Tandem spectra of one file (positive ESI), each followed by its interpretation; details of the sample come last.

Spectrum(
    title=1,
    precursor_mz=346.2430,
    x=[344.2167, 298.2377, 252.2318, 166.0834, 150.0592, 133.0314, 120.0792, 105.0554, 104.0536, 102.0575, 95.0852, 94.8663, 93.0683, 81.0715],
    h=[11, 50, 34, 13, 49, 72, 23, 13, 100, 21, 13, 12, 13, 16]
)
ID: Tentative composition C18H36NO3S+. RT 421 s.

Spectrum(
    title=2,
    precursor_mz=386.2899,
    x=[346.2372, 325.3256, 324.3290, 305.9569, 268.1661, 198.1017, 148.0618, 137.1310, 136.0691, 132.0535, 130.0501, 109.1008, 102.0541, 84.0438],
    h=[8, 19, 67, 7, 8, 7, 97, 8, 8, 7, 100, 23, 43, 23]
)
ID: [M+H]+ of C21H39NO5; a weak lead is N-Palmitoyl glutamic acid, CCCCCCCCCCCCCCCC(=O)NC(CCC(=O)O)C(=O)O or something close to it. RT 429 s.
Possible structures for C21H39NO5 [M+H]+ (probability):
N-Palmitoyl glutamic acid, CCCCCCCCCCCCCCCC(=O)NC(CCC(=O)O)C(=O)O: 0.45
other: 0.55
Annotated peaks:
84.0438: C4H6NO+
102.0541: C4H8NO2+
109.1008: C8H13+
130.0501: C5H8NO3+

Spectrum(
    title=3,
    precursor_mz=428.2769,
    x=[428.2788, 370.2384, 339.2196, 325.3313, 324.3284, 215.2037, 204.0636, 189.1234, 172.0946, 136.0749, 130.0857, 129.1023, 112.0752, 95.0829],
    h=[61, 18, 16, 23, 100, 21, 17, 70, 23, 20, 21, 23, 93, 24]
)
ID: Small ions: 129.1023 C6H13N2O+. RT 432 s.

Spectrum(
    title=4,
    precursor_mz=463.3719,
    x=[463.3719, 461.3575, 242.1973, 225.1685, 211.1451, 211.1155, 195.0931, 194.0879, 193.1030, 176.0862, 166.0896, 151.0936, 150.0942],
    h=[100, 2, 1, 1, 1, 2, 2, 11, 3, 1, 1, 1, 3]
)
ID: Formula candidates: C28H51N2OS+ (61% of fragment height). RT 436 s.

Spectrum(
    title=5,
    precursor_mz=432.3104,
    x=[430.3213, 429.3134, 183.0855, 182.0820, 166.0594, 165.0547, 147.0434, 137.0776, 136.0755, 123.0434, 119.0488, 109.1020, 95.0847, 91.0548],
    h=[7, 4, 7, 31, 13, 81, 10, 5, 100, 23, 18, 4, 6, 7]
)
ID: Tentatively the lipid FA 17:1 amide of tyrosine (C26H41NO4, [M+H]+). RT 442 s.
Annotated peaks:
91.0548: C7H7+
95.0847: C7H11+
119.0488: C8H7O+
123.0434: C7H7O2+
136.0755: C8H10NO+
147.0434: C9H7O2+
165.0547: C9H9O3+

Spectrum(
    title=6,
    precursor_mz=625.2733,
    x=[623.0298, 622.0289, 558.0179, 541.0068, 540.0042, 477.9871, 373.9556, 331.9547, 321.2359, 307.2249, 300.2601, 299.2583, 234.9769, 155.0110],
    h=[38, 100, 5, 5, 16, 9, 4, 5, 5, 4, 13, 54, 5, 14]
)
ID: Likely formula C24H50O14P2 ([M+H]+, ion C24H51O14P2+). Much of the strong signal is not assigned to this ion. RT 444 s.

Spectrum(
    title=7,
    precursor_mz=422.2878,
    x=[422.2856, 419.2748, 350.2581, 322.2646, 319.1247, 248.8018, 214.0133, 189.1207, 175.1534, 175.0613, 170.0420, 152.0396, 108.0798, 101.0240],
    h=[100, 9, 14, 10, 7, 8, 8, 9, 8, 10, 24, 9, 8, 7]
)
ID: Composition C22H41NNaO5+; not identified further. This ion alone may not settle the call. RT 446 s.

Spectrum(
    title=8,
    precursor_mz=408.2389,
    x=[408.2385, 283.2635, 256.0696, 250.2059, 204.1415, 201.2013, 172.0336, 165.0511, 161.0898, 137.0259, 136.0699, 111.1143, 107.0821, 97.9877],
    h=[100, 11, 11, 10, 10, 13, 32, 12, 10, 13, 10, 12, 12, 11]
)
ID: No annotation. RT 450 s.

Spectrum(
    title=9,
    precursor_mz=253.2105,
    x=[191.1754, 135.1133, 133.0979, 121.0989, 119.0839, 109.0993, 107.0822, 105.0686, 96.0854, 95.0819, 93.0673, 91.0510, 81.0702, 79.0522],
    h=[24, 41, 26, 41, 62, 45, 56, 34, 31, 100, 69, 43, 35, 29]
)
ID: Unassigned. RT 452 s.

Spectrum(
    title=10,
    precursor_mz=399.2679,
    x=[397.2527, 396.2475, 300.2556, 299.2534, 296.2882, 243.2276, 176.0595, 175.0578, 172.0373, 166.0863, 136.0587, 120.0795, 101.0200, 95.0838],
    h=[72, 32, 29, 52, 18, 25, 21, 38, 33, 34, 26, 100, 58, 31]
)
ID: Not annotated. RT 458 s.

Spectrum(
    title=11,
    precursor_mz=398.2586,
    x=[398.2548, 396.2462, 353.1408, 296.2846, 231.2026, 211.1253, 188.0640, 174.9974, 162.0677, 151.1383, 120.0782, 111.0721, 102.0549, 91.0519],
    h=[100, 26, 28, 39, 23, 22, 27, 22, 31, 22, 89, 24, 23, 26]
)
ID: Small ions: 102.0549 C4H8NO2+. RT 465 s.

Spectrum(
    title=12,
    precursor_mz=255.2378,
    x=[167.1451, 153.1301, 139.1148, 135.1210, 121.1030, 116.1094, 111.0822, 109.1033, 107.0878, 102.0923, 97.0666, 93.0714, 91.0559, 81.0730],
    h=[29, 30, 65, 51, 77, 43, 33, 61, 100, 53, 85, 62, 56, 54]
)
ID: No confident match or formula. RT 467 s.

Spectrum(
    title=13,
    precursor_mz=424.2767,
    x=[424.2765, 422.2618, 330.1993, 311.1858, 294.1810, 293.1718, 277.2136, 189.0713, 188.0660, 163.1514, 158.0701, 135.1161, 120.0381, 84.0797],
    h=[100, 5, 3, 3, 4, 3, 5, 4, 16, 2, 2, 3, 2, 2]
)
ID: Small ions: 158.0701 C9H8N3+, 135.1161 C10H15+, 84.0797 C5H10N+. RT 470 s.

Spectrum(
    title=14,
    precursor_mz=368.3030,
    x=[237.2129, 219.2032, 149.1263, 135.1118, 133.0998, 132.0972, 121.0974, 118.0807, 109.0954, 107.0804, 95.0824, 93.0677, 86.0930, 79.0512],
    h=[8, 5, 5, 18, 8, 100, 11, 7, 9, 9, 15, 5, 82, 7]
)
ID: Small ions: 135.1118 C5H15N2O2+, 107.0804 C3H11N2O2+. RT 472 s.

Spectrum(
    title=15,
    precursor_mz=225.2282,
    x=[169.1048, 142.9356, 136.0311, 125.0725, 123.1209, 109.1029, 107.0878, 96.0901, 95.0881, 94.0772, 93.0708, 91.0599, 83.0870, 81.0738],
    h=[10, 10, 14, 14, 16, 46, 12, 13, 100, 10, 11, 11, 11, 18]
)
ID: No confident match or formula. RT 480 s.

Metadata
The study covers: Staphylococcus aureus, Staphylococcus haemolyticus, Acinetobacter pittii, Pantoea conspicua
MS platform: maXis
Study design: Bacterial isolates from the International Space Station were extracted with 50% methanol and profiled by C18 LC-MS/MS in positive mode. The study pairs metabolomic data with metagenomes of each isolate. Runs include isolate samples, solvent and resuspension buffer blanks.
Preparation in this study: 50% MeOH extraction of bacterial isolates; C18 reversed-phase UHPLC, Bruker maXis Impact QTOF, positive mode LC-MS/MS, 5 uL injection.
Extract: 50% methanol
Method: C18 reversed phase, positive mode, maXis Impact
Material: bacterial isolate extract
Dataset: Metabolome vs Metagenome Project
